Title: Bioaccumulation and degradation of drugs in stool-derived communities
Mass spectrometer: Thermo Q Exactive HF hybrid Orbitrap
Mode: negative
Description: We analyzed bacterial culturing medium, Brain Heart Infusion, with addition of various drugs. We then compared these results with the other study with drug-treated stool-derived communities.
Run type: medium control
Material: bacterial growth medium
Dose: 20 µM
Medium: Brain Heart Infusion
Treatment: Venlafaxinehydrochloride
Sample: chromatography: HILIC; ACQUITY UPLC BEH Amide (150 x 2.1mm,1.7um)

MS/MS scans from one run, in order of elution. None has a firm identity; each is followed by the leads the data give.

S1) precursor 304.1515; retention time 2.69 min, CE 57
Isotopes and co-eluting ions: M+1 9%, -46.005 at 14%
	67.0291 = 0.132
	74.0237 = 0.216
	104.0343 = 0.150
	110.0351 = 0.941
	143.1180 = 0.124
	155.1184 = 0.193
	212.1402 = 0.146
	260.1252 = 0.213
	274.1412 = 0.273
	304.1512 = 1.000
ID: Losses from the precursor: CH2O to 274.1412. Ion formula probably C12H22N3O6-. (p = 0.51)

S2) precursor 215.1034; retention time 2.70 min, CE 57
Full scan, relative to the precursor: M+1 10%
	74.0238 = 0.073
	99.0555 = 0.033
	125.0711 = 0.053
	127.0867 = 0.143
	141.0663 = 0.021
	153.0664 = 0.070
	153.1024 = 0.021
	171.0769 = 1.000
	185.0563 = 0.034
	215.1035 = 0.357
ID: [M-H]- of C9H16N2O4; probably prolylthreonine, CC(O)C(NC(=O)C1CCCN1)C(=O)O or a near isomer. Likely class: Carboxylic acids and derivatives. (p = 0.74).
Ranked candidates for C9H16N2O4 [M-H]-: 74% prolylthreonine, CC(O)C(NC(=O)C1CCCN1)C(=O)O; 26% not listed

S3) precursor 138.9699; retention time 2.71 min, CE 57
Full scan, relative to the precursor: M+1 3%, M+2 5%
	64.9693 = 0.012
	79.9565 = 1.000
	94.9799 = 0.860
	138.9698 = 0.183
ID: Losses from the precursor: CO2 to 94.9799. [M-H]- of C2H4O5S, probably Sulfoacetic acid, O=C(O)CS(=O)(=O)O. Likely class: Organic sulfonic acids and derivatives. (p = 0.80).
Ranked candidates for C2H4O5S [M-H]-: 80% Sulfoacetic acid, O=C(O)CS(=O)(=O)O; 20% not listed

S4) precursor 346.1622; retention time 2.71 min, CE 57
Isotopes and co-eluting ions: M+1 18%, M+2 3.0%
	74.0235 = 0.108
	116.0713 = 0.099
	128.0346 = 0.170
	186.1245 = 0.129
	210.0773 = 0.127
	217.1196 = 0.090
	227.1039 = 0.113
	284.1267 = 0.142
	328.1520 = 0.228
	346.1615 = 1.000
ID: Losses from the precursor: H2O to 328.1520, C5H7NO3 to 217.1196. Ion C14H24N3O7-, likely [M-H]- of C14H25N3O7; structure open. (p = 0.90)

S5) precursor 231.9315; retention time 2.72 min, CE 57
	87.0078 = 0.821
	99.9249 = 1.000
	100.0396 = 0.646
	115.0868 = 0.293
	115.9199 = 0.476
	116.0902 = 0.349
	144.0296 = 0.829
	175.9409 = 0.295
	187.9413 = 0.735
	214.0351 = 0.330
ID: Likely inorganic or metal-containing ion. This scan alone may not settle the call. (p = 0.78) The spectrum may be mixed.

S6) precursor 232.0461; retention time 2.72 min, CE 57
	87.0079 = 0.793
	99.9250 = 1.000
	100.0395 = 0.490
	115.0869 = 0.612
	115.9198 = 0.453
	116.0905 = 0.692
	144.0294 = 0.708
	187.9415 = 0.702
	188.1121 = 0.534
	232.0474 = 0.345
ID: Ion formula C8H10NO7-; adduct and structure open. The spectrum may be mixed.

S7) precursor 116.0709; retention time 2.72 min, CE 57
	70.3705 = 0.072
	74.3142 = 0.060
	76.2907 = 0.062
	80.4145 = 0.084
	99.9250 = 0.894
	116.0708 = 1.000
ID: Ion formula C5H10NO2-; adduct and structure open. This scan alone may not settle the call.

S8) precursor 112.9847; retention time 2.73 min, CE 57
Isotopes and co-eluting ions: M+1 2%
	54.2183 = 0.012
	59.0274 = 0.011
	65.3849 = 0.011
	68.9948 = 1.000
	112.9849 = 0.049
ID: Losses from the precursor: CO2 to 68.9948. [M-H]- of C2HF3O2, probably Trifluoroacetic acid, O=C(O)C(F)(F)F. Likely class: Carboxylic acids and derivatives. This scan alone may not settle the call. (p = 0.78).
Ranked candidates for C2HF3O2 [M-H]-: 78% Trifluoroacetic acid, O=C(O)C(F)(F)F; 22% not listed

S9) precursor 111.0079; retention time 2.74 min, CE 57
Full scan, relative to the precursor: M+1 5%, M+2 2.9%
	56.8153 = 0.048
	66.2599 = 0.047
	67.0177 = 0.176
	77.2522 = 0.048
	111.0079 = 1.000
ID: Losses from the precursor: CO2 to 67.0177. Ion C5H3O3-, likely [M-H]- of C5H4O3; structure open. This scan alone may not settle the call. (p = 0.81).
Ranked candidates for C5H4O3 [M-H]-: 29% 3-Furoic acid, O=C(O)c1ccoc1; 6% 2-Furoic acid, O=C(O)c1ccco1; 3% 4-hydroxy-5-methylidenefuran-2-one, C=C1OC(=O)C=C1O; 62% not listed

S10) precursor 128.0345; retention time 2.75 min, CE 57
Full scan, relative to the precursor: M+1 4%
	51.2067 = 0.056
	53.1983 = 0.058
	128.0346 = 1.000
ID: Ion formula C5H6NO3-; adduct and structure open. This ion alone may not settle the call.

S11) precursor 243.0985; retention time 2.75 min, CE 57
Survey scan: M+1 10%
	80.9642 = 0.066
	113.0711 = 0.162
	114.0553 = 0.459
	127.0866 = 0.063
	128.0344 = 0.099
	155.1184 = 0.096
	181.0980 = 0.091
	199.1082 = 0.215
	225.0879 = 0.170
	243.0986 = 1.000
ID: Losses from the precursor: H2O to 225.0879, CO2 to 199.1082, C5H7NO3 to 114.0553. Tentatively Prolylglutamic acid, O=C(O)CCC(NC(=O)C1CCCN1)C(=O)O or a related isomer (C10H16N2O5, [M-H]-). Likely class: Carboxylic acids and derivatives. (p = 0.60).
Ranked candidates for C10H16N2O5 [M-H]-: 60% Prolylglutamic acid, O=C(O)CCC(NC(=O)C1CCCN1)C(=O)O; 40% not listed

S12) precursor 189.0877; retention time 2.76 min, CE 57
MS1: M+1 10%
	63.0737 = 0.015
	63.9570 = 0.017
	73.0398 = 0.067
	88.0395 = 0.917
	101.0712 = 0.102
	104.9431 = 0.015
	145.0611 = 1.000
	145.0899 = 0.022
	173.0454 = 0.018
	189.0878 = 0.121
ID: Tentatively H-thr-ala-oh, CC(NC(=O)C(N)C(C)O)C(=O)O or a related isomer (C7H14N2O4, [M-H]-). Likely class: Carboxylic acids and derivatives. (p = 0.57).
Ranked candidates for C7H14N2O4 [M-H]-: 57% H-thr-ala-oh, CC(NC(=O)C(N)C(C)O)C(=O)O; 43% not listed

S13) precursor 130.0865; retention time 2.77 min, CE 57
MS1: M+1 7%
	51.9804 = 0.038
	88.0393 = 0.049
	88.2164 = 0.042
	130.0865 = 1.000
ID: Losses from the precursor: C3H6 to 88.0393. Ion formula probably C6H12NO2-. This scan alone may not settle the call.

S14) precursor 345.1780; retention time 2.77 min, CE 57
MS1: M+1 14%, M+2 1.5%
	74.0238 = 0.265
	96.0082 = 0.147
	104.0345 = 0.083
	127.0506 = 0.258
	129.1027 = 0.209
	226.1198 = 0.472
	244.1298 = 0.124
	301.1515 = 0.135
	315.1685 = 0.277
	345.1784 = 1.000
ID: Reads as magnesium adduct ion (MgC18H27NO4-). (p = 0.54)

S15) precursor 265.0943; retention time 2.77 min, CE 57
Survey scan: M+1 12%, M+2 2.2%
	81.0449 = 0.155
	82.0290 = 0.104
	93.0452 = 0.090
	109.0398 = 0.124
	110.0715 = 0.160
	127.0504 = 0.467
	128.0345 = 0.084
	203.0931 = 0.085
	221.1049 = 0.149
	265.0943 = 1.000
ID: Losses from the precursor: CO2 to 221.1049. [M-H]- of C11H14N4O4; probably O=C1CCC(C(=O)NC(Cc2cnc[nH]2)C(=O)O)N1 or a near isomer. Likely class: Carboxylic acids and derivatives. (p = 0.71).
Ranked candidates for C11H14N4O4 [M-H]-: 71% O=C1CCC(C(=O)NC(Cc2cnc[nH]2)C(=O)O)N1; 29% not listed

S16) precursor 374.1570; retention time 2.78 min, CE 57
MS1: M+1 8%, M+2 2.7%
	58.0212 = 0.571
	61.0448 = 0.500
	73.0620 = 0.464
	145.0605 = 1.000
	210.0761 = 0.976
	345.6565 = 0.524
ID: Ion formula C15H24N3O8-; adduct and structure open. This scan alone may not settle the call. Much of the strong signal is not assigned to this ion.

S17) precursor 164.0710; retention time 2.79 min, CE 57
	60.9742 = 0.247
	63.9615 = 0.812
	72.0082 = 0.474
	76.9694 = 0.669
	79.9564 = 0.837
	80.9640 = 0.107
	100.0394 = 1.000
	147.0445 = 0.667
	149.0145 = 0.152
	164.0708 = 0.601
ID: Losses from the precursor: NH3 to 147.0445. Best structure, with high confidence: Phenylalanine, NC(Cc1ccccc1)C(=O)O (C9H11NO2, [M-H]-). The spectrum may be mixed.

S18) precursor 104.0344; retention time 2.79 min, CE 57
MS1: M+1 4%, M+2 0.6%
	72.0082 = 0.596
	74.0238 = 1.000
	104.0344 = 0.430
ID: Losses from the precursor: CH2O to 74.0238, CH4O to 72.0082. [M-H]- of C3H7NO3, probably SERINE, NC(CO)C(=O)O. Likely class: Carboxylic acids and derivatives. This scan alone may not settle the call. (p = 0.86).
Ranked candidates for C3H7NO3 [M-H]-: 86% SERINE, NC(CO)C(=O)O; 14% not listed

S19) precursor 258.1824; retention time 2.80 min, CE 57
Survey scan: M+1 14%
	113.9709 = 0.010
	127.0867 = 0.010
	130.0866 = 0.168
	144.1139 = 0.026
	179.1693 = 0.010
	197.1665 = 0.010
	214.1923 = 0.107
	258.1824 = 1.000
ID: Losses from the precursor: CO2 to 214.1923. [M-H]- of C12H25N3O3; probably H-Lys-Leu-OH, CC(C)CC(NC(=O)C(N)CCCCN)C(=O)O or a near isomer. Likely class: Carboxylic acids and derivatives. (p = 0.72).
Ranked candidates for C12H25N3O3 [M-H]-: 38% H-Lys-Leu-OH, CC(C)CC(NC(=O)C(N)CCCCN)C(=O)O; 14% Lysyl-Isoleucine, CCC(C)C(NC(=O)C(N)CCCCN)C(=O)O; 48% not listed

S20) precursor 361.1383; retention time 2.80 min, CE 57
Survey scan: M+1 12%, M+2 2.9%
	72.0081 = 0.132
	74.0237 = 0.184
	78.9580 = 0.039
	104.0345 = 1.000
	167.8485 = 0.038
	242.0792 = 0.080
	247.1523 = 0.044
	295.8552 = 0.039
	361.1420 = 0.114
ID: Not annotated.

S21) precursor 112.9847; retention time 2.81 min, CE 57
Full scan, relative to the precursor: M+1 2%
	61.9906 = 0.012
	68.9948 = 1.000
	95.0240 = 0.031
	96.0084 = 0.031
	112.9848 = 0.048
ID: Losses from the precursor: CO2 to 68.9948. Tentatively Trifluoroacetic acid, O=C(O)C(F)(F)F (C2HF3O2, [M-H]-). (p = 0.60).
Ranked candidates for C2HF3O2 [M-H]-: 60% Trifluoroacetic acid, O=C(O)C(F)(F)F; 40% not listed

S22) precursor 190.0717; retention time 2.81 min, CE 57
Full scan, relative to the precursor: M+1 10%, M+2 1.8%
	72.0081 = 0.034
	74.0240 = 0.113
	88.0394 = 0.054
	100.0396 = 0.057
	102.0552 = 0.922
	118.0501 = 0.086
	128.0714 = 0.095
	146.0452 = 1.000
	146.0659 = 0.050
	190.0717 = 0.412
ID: Tentatively N-lactoylthreonine, CC(O)C(=O)NC(C(=O)O)C(C)O (C7H13NO5, [M-H]-). Likely class: Carboxylic acids and derivatives. (p = 0.64).
Ranked candidates for C7H13NO5 [M-H]-: 64% N-lactoylthreonine, CC(O)C(=O)NC(C(=O)O)C(C)O; 36% not listed

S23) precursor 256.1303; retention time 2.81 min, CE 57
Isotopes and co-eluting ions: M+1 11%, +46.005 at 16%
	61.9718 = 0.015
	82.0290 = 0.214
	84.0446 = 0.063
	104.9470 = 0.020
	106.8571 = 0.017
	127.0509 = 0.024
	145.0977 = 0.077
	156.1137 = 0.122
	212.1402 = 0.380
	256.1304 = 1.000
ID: Losses from the precursor: CO2 to 212.1402. [M-H]- of C11H19N3O4; probably PyroGlu-Lys, NCCCCC(NC(=O)C1CCC(=O)N1)C(=O)O or a near isomer. Likely class: Carboxylic acids and derivatives. (p = 0.70).
Ranked candidates for C11H19N3O4 [M-H]-: 70% PyroGlu-Lys, NCCCCC(NC(=O)C1CCC(=O)N1)C(=O)O; 30% not listed

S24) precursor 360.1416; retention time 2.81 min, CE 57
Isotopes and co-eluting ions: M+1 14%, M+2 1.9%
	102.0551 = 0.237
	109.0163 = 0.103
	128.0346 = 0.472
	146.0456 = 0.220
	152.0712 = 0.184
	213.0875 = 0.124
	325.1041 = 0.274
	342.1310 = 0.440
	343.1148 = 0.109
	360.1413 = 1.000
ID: Losses from the precursor: NH3 to 343.1148, H2O to 342.1310, H2O + NH3 to 325.1041. Tentatively Asp-Val-Glu, CC(C)C(NC(=O)C(N)CC(=O)O)C(=O)NC(CCC(=O)O)C(=O)O or a related isomer (C14H23N3O8, [M-H]-). Likely class: Polypeptides. (p = 0.69).
Ranked candidates for C14H23N3O8 [M-H]-: 69% Asp-Val-Glu, CC(C)C(NC(=O)C(N)CC(=O)O)C(=O)NC(CCC(=O)O)C(=O)O; 31% not listed

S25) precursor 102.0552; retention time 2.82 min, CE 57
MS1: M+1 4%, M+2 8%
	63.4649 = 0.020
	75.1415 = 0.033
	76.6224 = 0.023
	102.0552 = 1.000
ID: Ion formula probably C4H8NO2-. Possibly formed in the source.

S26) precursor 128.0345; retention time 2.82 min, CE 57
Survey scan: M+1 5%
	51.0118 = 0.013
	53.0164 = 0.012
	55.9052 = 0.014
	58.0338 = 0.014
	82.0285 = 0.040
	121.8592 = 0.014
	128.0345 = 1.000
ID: Losses from the precursor: CH2O2 to 82.0285. Ion formula C5H6NO3-; adduct and structure open.

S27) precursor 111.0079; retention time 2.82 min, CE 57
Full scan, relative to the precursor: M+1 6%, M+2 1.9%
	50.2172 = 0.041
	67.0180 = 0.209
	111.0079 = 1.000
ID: Losses from the precursor: CO2 to 67.0180. Ion C5H3O3-, likely [M-H]- of C5H4O3; structure open. This scan alone may not settle the call. (p = 0.84).
Ranked candidates for C5H4O3 [M-H]-: 32% 3-Furoic acid, O=C(O)c1ccoc1; 6% 2-Furoic acid, O=C(O)c1ccco1; 4% 4-hydroxy-5-methylidenefuran-2-one, C=C1OC(=O)C=C1O; 58% not listed

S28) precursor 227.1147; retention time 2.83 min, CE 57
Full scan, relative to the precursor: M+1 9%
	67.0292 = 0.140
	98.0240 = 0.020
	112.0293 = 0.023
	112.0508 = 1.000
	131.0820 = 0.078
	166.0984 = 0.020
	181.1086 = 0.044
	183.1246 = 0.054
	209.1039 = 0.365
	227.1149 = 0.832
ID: Losses from the precursor: H2O to 209.1039. Ion formula probably C9H15N4O3-. This ion alone may not settle the call. (p = 0.73)

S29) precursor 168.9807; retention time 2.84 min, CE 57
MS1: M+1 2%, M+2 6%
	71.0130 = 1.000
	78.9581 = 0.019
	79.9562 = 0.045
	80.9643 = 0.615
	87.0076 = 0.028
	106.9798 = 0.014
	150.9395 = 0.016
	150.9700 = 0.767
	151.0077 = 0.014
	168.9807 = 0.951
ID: Losses from the precursor: H2O to 150.9700. [M-H]- of C3H6O6S, probably 3-sulfolactic acid, O=C(O)C(O)CS(=O)(=O)O. (p = 0.77).
Ranked candidates for C3H6O6S [M-H]-: 77% 3-sulfolactic acid, O=C(O)C(O)CS(=O)(=O)O; 23% not listed

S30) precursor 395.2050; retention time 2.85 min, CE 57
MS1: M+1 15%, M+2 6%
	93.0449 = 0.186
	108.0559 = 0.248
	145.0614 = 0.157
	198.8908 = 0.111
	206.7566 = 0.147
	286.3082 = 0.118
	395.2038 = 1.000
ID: Ion formula probably C17H27N6O5-. (p = 0.54)

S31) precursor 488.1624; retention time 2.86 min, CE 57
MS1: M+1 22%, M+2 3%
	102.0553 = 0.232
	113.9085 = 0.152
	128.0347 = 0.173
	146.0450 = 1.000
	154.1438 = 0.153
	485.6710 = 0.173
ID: No annotation.

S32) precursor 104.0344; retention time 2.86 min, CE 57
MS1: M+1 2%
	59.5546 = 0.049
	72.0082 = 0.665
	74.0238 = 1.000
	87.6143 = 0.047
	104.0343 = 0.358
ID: Losses from the precursor: CH2O to 74.0238, CH4O to 72.0082. [M-H]- of C3H7NO3, probably SERINE, NC(CO)C(=O)O. Likely class: Carboxylic acids and derivatives. This scan alone may not settle the call. (p = 0.86).
Ranked candidates for C3H7NO3 [M-H]-: 86% SERINE, NC(CO)C(=O)O; 14% not listed

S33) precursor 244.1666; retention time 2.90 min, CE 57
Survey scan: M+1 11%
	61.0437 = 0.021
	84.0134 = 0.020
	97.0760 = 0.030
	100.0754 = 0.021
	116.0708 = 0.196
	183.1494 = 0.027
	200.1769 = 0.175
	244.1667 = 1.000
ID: Losses from the precursor: CO2 to 200.1769. Tentatively Lysylvaline, CC(C)C(NC(=O)C(N)CCCCN)C(=O)O or a related isomer (C11H23N3O3, [M-H]-). Likely class: Carboxylic acids and derivatives. (p = 0.66).
Ranked candidates for C11H23N3O3 [M-H]-: 66% Lysylvaline, CC(C)C(NC(=O)C(N)CCCCN)C(=O)O; 34% not listed

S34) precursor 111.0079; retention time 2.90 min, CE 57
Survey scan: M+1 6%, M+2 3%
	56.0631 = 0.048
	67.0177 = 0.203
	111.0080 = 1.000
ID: Losses from the precursor: CO2 to 67.0177. Ion C5H3O3-, likely [M-H]- of C5H4O3; structure open. This scan alone may not settle the call. (p = 0.91).
Ranked candidates for C5H4O3 [M-H]-: 37% 3-Furoic acid, O=C(O)c1ccoc1; 63% not listed
